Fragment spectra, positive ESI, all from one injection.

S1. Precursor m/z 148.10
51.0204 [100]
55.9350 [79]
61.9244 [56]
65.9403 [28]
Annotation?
Likely inorganic or metal-containing ion. This scan alone may not settle the call. Retention 10.3 min.

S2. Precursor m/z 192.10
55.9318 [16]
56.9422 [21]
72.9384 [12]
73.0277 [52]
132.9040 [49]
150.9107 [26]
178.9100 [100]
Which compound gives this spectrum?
Likely inorganic or metal-containing ion. This scan alone may not settle the call. Retention 10.3 min.

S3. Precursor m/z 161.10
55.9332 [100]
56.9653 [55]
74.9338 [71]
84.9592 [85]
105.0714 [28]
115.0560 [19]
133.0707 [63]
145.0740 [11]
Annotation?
Likely inorganic or metal-containing ion. This scan alone may not settle the call. Retention 10.3 min.

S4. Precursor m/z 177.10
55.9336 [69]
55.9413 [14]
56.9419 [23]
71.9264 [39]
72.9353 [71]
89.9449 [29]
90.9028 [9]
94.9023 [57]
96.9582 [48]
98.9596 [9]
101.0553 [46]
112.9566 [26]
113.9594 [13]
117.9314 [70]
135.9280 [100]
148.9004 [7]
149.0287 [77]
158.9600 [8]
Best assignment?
Likely inorganic or metal-containing ion. Retention 10.3 min.

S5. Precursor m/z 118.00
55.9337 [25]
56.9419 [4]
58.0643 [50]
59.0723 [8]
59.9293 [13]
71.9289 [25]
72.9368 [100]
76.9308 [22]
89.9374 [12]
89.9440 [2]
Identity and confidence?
Likely inorganic or metal-containing ion. Retention 10.3 min.

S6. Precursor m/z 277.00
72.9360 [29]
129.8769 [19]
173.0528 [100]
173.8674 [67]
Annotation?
Likely inorganic or metal-containing ion. This scan alone may not settle the call. Retention 10.3 min.

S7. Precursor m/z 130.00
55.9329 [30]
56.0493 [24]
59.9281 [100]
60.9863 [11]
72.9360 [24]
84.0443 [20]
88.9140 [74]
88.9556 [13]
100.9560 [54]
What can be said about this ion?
Likely inorganic or metal-containing ion. Retention 10.3 min.

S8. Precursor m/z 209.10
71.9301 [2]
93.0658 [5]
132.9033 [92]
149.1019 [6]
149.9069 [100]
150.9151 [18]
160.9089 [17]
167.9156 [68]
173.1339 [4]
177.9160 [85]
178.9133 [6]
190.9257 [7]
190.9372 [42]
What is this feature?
Likely inorganic or metal-containing ion. Retention 10.3 min.

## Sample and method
Species: Mus musculus
Acquired on: ABI Sciex 5600 TripleTOF
Genotype: wild type
Material: serum
Treatment: untreated control
This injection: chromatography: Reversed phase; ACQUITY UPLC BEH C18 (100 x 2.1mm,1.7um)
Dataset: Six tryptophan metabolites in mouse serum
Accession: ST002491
